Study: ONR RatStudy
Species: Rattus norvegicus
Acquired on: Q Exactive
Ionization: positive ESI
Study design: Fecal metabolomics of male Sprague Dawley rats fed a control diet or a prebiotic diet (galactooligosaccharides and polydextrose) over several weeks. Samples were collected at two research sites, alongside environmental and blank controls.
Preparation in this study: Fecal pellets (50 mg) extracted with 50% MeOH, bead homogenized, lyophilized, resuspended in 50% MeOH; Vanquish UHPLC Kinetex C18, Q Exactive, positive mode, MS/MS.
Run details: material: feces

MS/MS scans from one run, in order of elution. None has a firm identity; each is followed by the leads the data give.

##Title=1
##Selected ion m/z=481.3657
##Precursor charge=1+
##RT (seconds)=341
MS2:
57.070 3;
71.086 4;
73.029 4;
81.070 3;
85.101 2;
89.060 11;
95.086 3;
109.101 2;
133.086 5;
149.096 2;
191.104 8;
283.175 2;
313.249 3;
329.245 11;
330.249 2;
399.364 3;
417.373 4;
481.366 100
C30H50NaO3+; most likely C30H50O3 as [M+Na]+. No structure assigned.

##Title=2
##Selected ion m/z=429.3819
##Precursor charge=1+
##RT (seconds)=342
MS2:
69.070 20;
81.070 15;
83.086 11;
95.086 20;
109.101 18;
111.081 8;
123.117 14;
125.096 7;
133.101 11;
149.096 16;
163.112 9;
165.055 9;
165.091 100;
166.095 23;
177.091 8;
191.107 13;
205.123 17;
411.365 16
Small ions: 123.117 C9H15+, 109.101 C8H13+, 95.086 C7H11+, 81.070 C6H9+, 69.070 C5H9+.

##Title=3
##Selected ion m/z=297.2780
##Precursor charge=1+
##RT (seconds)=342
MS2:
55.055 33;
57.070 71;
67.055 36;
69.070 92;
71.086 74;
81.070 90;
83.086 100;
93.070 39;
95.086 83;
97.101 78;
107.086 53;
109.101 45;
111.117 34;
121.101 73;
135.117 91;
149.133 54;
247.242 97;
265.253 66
Mass differences fit CH4O to 265.253. Tentatively the lipid FA 18:1 methyl ester (C19H36O2, [M+H]+).
